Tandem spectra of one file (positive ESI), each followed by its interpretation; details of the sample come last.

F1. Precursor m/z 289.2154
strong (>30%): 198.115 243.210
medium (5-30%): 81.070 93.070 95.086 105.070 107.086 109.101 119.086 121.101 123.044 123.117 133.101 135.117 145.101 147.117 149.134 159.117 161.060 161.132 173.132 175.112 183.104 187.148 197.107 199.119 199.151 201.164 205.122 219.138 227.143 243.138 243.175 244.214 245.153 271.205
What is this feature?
The ion is C19H29O2+. RT 5.3 min.
Fragment ions: 81.070 = C6H9+; 93.070 = C7H9+ (C12H20O2 lost); 95.086 = C7H11+ (C12H18O2 lost); 105.070 = C8H9+ (C11H20O2 lost); 107.086 = C8H11+ (C11H18O2 lost); 109.101 = C8H13+ (C11H16O2 lost); 119.086 = C9H11+ (C10H18O2 lost); 123.044 = C7H7O2+ (C12H22 lost); 123.117 = C9H15+ (C10H14O2 lost); 135.117 = C10H15+ (C9H14O2 lost); 145.101 = C11H13+ (C8H16O2 lost); 147.117 = C11H15+ (C8H14O2 lost); 159.117 = C12H15+ (C7H14O2 lost); 161.060 = C10H9O2+ (C9H20 lost); 161.132 = C12H17+ (C7H12O2 lost); 173.132 = C13H17+ (C6H12O2 lost); 175.112 = C12H15O+ (C7H14O lost); 187.148 = C14H19+ (C5H10O2 lost); 201.164 = C15H21+ (C4H8O2 lost); 205.122 = C13H17O2+ (C6H12 lost); 219.138 = C14H19O2+ (C5H10 lost); 227.143 = C16H19O+ (C3H10O lost); 243.175 = C17H23O+ (C2H6O lost); 243.210 = C18H27+ (CH2O2 lost); 245.153 = C16H21O2+ (C3H8 lost); 271.205 = C19H27O+ (H2O lost)

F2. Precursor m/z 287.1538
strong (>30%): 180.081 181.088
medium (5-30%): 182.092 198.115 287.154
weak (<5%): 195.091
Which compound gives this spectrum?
Ion C20H19N2+, likely [M+H]+ of C20H18N2; structure open. RT 5.4 min.
Fragment ions: 180.081 = C13H10N+ (C7H9N lost); 181.088 = C13H11N+•; 195.091 = C13H11N2+ (C7H8 lost); 198.115 = C13H14N2+•; 287.154 = C20H19N2+ (precursor)

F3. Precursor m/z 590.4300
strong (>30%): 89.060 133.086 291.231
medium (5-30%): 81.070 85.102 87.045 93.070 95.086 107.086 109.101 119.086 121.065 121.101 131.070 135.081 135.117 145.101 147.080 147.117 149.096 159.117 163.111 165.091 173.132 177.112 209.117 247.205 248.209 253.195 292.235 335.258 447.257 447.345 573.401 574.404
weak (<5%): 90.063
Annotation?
[M+NH4]+ of C31H56O9; a weak lead is CCCCCCCCCc1ccc(OCCOCCOCCOCCOCCOCCOCCOCCO)cc1 or something close to it. Class: Phenol ethers. RT 5.4 min.
Fragment ions: 81.070 = C6H9+; 85.102 = C6H13+; 87.045 = C4H7O2+; 93.070 = C7H9+; 95.086 = C7H11+; 107.086 = C8H11+; 109.101 = C8H13+; 119.086 = C9H11+; 121.065 = C8H9O+; 131.070 = C6H11O3+; 135.081 = C9H11O+; 135.117 = C10H15+; 145.101 = C11H13+; 147.080 = C10H11O+; 147.117 = C11H15+; 149.096 = C10H13O+; 159.117 = C12H15+; 163.111 = C11H15O+; 165.091 = C10H13O2+; 173.132 = C13H17+; 209.117 = C12H17O3+; 247.205 = C17H27O+; 253.195 = C19H25+; 291.231 = C19H31O2+; 447.345 = C28H47O4+ (C3H13NO5 lost); 573.401 = C31H57O9+ (NH3 lost)
Candidates for C31H56O9 [M+NH4]+, with the chance of each: CCCCCCCCCc1ccc(OCCOCCOCCOCCOCCOCCOCCOCCO)cc1, p=0.30; CCCCCCC(C)(C)c1ccc(OCCOCCOCCOCCOCCOCCOCCOCCO)cc1, p=0.20; none of these, p=0.50

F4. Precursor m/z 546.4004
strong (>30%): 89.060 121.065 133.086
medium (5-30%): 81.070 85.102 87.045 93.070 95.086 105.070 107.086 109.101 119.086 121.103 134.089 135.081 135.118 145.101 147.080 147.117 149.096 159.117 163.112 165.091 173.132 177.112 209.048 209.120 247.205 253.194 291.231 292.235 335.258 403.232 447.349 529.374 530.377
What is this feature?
[M+NH4]+ of C29H52O8; a weak lead is CCCCCCCCCc1ccc(OCCOCCOCCOCCOCCOCCOCCO)cc1 or something close to it. Class: Benzene and substituted derivatives. RT 5.4 min.
Fragment ions: 81.070 = C6H9+; 85.102 = C6H13+; 87.045 = C4H7O2+; 93.070 = C7H9+; 95.086 = C7H11+; 105.070 = C8H9+; 107.086 = C8H11+; 109.101 = C8H13+; 119.086 = C9H11+; 121.065 = C8H9O+; 135.081 = C9H11O+; 145.101 = C11H13+; 147.080 = C10H11O+; 147.117 = C11H15+; 149.096 = C10H13O+; 159.117 = C12H15+; 163.112 = C11H15O+; 165.091 = C10H13O2+; 173.132 = C13H17+; 209.120 = C15H15N+•; 247.205 = C17H27O+; 253.194 = C19H25+; 291.231 = C19H31O2+; 403.232 = C20H35O8+ (C9H21N lost); 447.349 = C28H47O4+ (CH9NO4 lost); 529.374 = C29H53O8+ (NH3 lost)
Candidates for C29H52O8 [M+NH4]+, with the chance of each: CCCCCCCCCc1ccc(OCCOCCOCCOCCOCCOCCOCCO)cc1, p=0.22; CCCCCCC(C)(C)c1ccc(OCCOCCOCCOCCOCCOCCOCCO)cc1, p=0.18; none of these, p=0.60

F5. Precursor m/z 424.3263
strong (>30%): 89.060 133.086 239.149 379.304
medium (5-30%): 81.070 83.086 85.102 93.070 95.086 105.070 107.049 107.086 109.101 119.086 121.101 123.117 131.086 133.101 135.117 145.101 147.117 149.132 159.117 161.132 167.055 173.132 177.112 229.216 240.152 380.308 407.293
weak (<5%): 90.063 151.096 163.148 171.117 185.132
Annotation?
Neutral losses: CH3NO to 379.304. Formula candidates: C21H46NO7+ 0.59. If right, neutral C21H42O7, [M+NH4]+. Under C21H46NO7+: fragment formulas: 379.304 C20H43O6+, 239.149 C10H23O6+, 229.216 C14H29O2+, 185.132 C14H17+, 177.112 C8H17O4+, 173.132 C13H17+, 171.117 C13H15+, 167.055 C5H11O6+, 163.148 C12H19+, 161.132 C12H17+, 159.117 C12H15+, 151.096 C6H15O4+, 149.132 C11H17+, 147.117 C11H15+, 145.101 C11H13+, 135.117 C10H15+, 131.086 C10H11+, 123.117 C9H15+, 119.086 C9H11+, 109.101 C8H13+, 107.086 C8H11+, 107.049 C7H7O+, 105.070 C8H9+, 95.086 C7H11+, 93.070 C7H9+, 89.060 C4H9O2+, 85.102 C6H13+, 83.086 C6H11+, 81.070 C6H9+. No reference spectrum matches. RT 5.4 min.

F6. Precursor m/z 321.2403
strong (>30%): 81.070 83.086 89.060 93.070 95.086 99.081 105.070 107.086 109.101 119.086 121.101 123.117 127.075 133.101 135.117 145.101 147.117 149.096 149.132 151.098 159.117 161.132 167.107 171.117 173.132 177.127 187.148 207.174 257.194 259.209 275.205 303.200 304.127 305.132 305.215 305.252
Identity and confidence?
Low-mass fragments fit 161.132 C12H17+, 159.117 C12H15+, 145.101 C11H13+, 135.117 C10H15+, 127.075 C7H11O2+, 123.117 C9H15+, 119.086 C9H11+, 109.101 C8H13+, 107.086 C8H11+, 105.070 C8H9+, 99.081 C6H11O+, 95.086 C7H11+, 93.070 C7H9+, 89.060 C4H9O2+, 83.086 C6H11+, 81.070 C6H9+. No confident formula. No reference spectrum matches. RT 5.4 min.

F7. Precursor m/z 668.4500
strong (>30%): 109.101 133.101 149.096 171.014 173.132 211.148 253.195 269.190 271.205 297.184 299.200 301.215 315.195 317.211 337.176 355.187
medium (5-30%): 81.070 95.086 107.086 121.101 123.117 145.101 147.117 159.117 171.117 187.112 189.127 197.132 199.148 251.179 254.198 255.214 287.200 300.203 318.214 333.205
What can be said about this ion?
Low-mass fragments fit 173.132 C13H17+, 171.117 C13H15+, 159.117 C12H15+, 147.117 C11H15+, 145.101 C11H13+, 123.117 C9H15+, 109.101 C8H13+, 107.086 C8H11+, 95.086 C7H11+, 81.070 C6H9+. Formula candidates: C35H62N3O9+ 0.09. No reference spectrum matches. RT 5.5 min.

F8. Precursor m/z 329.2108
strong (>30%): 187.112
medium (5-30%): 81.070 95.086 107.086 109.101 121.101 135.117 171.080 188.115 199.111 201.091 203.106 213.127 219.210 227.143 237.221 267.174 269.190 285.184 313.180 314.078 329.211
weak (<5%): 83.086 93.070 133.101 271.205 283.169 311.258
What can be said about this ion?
Ion C21H29O3+, likely [M+H]+ of C21H28O3; structure open. Class: Prenol lipids. RT 5.5 min.
Fragment ions: 81.070 = C6H9+; 83.086 = C6H11+; 93.070 = C7H9+; 95.086 = C7H11+; 107.086 = C8H11+; 109.101 = C8H13+; 135.117 = C10H15+ (C11H14O3 lost); 171.080 = C12H11O+ (C9H18O2 lost); 187.112 = C13H15O+ (C8H14O2 lost); 199.111 = C14H15O+ (C7H14O2 lost); 201.091 = C13H13O2+ (C8H16O lost); 203.106 = C13H15O2+ (C8H14O lost); 213.127 = C15H17O+ (C6H12O2 lost); 227.143 = C16H19O+ (C5H10O2 lost); 267.174 = C19H23O+ (C2H6O2 lost); 269.190 = C19H25O+ (C2H4O2 lost); 271.205 = C19H27O+ (C2H2O2 lost); 283.169 = C19H23O2+ (C2H6O lost); 285.184 = C19H25O2+ (C2H4O lost); 313.180 = C20H25O3+ (CH4 lost); 329.211 = C21H29O3+ (precursor)
Candidates for C21H28O3 [M+H]+, with the chance of each: methyl 7-oxodehydroabietate, COC(=O)C1(C)CCCC2(C)c3ccc(C(C)C)cc3C(=O)CC12, p=0.36; COC(=O)C1(C)CCCC2(C)c3cc(O)c(C(C)C)cc3C=CC12, p=0.06; C=C(C)c1cc(O)cc2c1CCC1C(C)(C(=O)OC)CCCC21C, p=0.05; none of these, p=0.53

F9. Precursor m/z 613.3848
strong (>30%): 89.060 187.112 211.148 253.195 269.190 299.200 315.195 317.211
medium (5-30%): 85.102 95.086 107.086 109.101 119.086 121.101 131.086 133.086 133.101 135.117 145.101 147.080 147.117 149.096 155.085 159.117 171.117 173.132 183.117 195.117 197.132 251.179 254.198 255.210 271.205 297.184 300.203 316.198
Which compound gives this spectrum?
Low-mass fragments fit 173.132 C13H17+, 171.117 C13H15+, 159.117 C12H15+, 155.085 C12H11+, 147.117 C11H15+, 145.101 C11H13+, 135.117 C10H15+, 131.086 C10H11+, 119.086 C9H11+, 109.101 C8H13+, 107.086 C8H11+, 95.086 C7H11+, 89.060 C4H9O2+, 85.102 C6H13+. Formula candidates: C33H58O8P+ 0.31; C35H53N2O7+ 0.19. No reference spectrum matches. RT 5.5 min.

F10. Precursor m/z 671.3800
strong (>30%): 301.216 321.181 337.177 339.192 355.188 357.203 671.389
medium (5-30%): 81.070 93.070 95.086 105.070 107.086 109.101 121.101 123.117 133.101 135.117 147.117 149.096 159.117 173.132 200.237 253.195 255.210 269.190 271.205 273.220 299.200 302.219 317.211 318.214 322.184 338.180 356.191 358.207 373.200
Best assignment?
Low-mass fragments fit 173.132 C13H17+, 159.117 C12H15+, 149.096 C10H13O+, 147.117 C11H15+, 135.117 C10H15+, 123.117 C9H15+, 109.101 C8H13+, 107.086 C8H11+, 105.070 C8H9+, 95.086 C7H11+, 93.070 C7H9+, 81.070 C6H9+. No confident formula. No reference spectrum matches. RT 5.5 min.

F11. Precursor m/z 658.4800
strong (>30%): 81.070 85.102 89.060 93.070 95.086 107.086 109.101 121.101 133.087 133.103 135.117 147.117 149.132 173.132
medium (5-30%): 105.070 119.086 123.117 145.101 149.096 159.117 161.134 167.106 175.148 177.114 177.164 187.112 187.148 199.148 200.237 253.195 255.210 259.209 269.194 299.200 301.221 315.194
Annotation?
Low-mass fragments fit 173.132 C13H17+, 159.117 C12H15+, 149.132 C11H17+, 147.117 C11H15+, 145.101 C11H13+, 135.117 C10H15+, 123.117 C9H15+, 119.086 C9H11+, 109.101 C8H13+, 107.086 C8H11+, 105.070 C8H9+, 95.086 C7H11+, 93.070 C7H9+, 89.060 C4H9O2+, 85.102 C6H13+, 81.070 C6H9+. No confident formula. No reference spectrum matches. RT 5.5 min.

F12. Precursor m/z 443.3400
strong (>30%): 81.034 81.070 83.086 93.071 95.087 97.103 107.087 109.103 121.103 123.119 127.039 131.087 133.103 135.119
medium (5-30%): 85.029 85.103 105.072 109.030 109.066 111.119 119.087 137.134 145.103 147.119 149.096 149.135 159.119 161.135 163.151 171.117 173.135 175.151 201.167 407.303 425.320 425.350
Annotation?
Low-mass fragments fit 171.117 C13H15+, 149.096 C10H13O+, 127.039 C6H7O3+, 85.029 C4H5O2+, 83.086 C6H11+, 81.070 C6H9+, 81.034 C5H5O+. No confident formula. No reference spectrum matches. RT 5.5 min.

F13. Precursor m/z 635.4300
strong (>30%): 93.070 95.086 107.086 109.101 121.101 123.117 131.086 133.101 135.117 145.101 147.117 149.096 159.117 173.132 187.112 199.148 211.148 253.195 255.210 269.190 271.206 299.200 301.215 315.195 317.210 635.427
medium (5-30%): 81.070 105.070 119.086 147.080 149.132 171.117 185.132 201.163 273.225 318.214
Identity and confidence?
Best ion formula, uncertain: C40H59O6+. RT 5.5 min.
Fragment ions: 81.070 = C6H9+; 93.070 = C7H9+; 95.086 = C7H11+; 105.070 = C8H9+; 107.086 = C8H11+; 109.101 = C8H13+; 119.086 = C9H11+; 123.117 = C9H15+; 131.086 = C10H11+; 135.117 = C10H15+; 145.101 = C11H13+; 147.080 = C10H11O+; 147.117 = C11H15+; 149.096 = C10H13O+; 149.132 = C11H17+; 159.117 = C12H15+; 171.117 = C13H15+; 173.132 = C13H17+; 185.132 = C14H17+; 187.112 = C13H15O+; 199.148 = C15H19+; 201.163 = C15H21+; 211.148 = C16H19+; 253.195 = C19H25+; 255.210 = C19H27+; 269.190 = C19H25O+; 271.206 = C19H27O+; 299.200 = C20H27O2+; 301.215 = C20H29O2+; 315.195 = C20H27O3+; 317.210 = C20H29O3+; 635.427 = C40H59O6+ (precursor)

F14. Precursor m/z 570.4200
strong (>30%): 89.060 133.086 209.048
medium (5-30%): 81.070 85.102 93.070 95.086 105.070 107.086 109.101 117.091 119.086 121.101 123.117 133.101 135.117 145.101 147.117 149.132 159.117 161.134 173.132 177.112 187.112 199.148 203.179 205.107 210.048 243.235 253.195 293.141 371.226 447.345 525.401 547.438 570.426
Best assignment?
Best ion formula, uncertain: C28H60NO10+. RT 5.5 min.
Fragment ions: 81.070 = C6H9+; 85.102 = C6H13+; 89.060 = C4H9O2+; 93.070 = C7H9+; 95.086 = C7H11+; 105.070 = C8H9+; 107.086 = C8H11+; 109.101 = C8H13+; 117.091 = C6H13O2+; 119.086 = C9H11+; 123.117 = C9H15+; 135.117 = C10H15+; 145.101 = C11H13+; 147.117 = C11H15+; 149.132 = C11H17+; 159.117 = C12H15+; 173.132 = C13H17+; 177.112 = C8H17O4+; 187.112 = C13H15O+; 199.148 = C15H19+; 203.179 = C15H23+; 205.107 = C9H17O5+; 253.195 = C19H25+; 371.226 = C16H35O9+ (C12H25NO lost); 525.401 = C27H57O9+ (CH3NO lost); 570.426 = C28H60NO10+ (precursor)

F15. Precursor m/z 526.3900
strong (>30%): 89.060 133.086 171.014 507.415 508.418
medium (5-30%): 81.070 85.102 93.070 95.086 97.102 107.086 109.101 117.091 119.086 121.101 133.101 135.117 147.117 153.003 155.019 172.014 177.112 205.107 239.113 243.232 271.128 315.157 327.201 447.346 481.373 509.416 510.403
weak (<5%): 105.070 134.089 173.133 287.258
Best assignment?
Low-mass fragments fit 147.117 C11H15+, 135.117 C10H15+, 119.086 C9H11+, 117.091 C6H13O2+, 109.101 C8H13+, 107.086 C8H11+, 97.102 C7H13+, 95.086 C7H11+, 93.070 C7H9+, 89.060 C4H9O2+, 85.102 C6H13+, 81.070 C6H9+. No confident formula. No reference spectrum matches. RT 5.5 min.

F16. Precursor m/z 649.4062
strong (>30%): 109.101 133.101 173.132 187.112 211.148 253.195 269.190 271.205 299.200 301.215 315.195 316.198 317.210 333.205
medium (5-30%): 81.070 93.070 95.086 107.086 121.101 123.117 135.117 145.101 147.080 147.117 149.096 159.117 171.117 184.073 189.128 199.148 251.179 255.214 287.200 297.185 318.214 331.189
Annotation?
Best ion formula, uncertain: C40H57O7+. Class: Prenol lipids. A better scan would help confirm this. RT 5.5 min.
Fragment ions: 81.070 = C6H9+; 93.070 = C7H9+; 95.086 = C7H11+; 107.086 = C8H11+; 109.101 = C8H13+; 123.117 = C9H15+; 135.117 = C10H15+; 145.101 = C11H13+; 147.080 = C10H11O+; 147.117 = C11H15+; 149.096 = C10H13O+; 159.117 = C12H15+; 171.117 = C13H15+; 173.132 = C13H17+; 184.073 = C9H12O4+•; 187.112 = C13H15O+; 189.128 = C13H17O+; 199.148 = C15H19+; 211.148 = C16H19+; 251.179 = C19H23+; 253.195 = C19H25+; 269.190 = C19H25O+; 271.205 = C19H27O+; 287.200 = C19H27O2+; 297.185 = C20H25O2+; 299.200 = C20H27O2+; 301.215 = C20H29O2+; 315.195 = C20H27O3+; 317.210 = C20H29O3+; 331.189 = C20H27O4+; 333.205 = C20H29O4+

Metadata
Species named by the depositors: Homo sapiens
Mass spectrometer: Q Exactive
Preparation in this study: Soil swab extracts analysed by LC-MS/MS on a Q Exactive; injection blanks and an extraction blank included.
Setting: pine forest
Treatment: corpse decomposition
Health: pre rupture
Time: 0 days since placement
Material: soil beneath corpse left hip
Dataset: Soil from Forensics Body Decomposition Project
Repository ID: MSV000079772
